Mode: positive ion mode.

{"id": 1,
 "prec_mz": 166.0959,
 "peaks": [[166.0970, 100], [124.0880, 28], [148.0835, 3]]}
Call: C8H12N3O+; most likely C8H11N3O as [M+H]+. No structure assigned. Elutes at 513 s.

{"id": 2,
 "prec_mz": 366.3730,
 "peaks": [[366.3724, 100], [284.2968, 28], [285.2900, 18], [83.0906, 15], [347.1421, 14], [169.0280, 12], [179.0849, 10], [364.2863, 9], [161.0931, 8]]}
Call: Ion formula probably C24H48NO+. Elutes at 518 s.

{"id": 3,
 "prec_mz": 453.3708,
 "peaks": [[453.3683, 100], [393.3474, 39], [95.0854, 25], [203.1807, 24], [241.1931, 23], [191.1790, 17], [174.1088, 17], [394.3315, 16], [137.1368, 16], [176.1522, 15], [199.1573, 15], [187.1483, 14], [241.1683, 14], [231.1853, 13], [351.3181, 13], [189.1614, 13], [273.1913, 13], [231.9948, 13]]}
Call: Ion formula probably C31H49O2+. Much of the strong signal is not assigned to this ion. Elutes at 525 s.

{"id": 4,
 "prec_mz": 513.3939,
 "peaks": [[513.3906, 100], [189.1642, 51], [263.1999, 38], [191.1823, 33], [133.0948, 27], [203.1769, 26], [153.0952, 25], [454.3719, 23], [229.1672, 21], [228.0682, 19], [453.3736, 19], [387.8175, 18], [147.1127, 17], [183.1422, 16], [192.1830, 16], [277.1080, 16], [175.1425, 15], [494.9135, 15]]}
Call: Composition C33H53O4+; not identified further. A better scan would help confirm this. Much of the strong signal is not assigned to this ion. Elutes at 526 s.

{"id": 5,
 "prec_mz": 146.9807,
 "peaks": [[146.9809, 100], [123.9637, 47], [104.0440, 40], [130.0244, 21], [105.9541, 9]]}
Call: Likely inorganic or metal-containing ion. Elutes at 533 s.

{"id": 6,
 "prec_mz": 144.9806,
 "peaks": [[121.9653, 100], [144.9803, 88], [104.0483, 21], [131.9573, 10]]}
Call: Ion formula probably C2H7ClO3P+. A better scan would help confirm this. Much of the strong signal is not assigned to this ion. Elutes at 554 s.

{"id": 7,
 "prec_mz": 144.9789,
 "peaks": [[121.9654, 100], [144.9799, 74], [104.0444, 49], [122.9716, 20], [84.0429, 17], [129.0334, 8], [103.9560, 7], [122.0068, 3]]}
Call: Likely inorganic or metal-containing ion. Elutes at 557 s.

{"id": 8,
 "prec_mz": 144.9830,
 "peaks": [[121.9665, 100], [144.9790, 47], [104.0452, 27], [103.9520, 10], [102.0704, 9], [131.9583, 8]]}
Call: Ion formula probably C5H2N2NaS+. A better scan would help confirm this. Much of the strong signal is not assigned to this ion. Elutes at 559 s.

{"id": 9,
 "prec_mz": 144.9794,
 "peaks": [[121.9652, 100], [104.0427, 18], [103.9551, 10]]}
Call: Likely inorganic or metal-containing ion. Elutes at 564 s.

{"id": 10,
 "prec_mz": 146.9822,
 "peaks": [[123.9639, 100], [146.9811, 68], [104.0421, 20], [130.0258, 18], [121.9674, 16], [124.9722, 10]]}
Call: Likely inorganic or metal-containing ion. Elutes at 575 s.

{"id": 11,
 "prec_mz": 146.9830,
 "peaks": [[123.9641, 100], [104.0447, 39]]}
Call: Likely inorganic or metal-containing ion. Elutes at 581 s.

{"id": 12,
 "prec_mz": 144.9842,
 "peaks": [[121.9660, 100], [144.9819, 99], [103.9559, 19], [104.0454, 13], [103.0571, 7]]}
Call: Likely inorganic or metal-containing ion. Elutes at 588 s.

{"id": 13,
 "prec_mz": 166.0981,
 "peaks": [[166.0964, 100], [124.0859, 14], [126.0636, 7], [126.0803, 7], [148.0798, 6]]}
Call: Ion formula probably C8H12N3O+. A better scan would help confirm this. Elutes at 588 s.

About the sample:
MS platform: maXis
Run type: blank
Title: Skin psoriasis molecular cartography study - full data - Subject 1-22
Keywords: Skin, Psoriasis
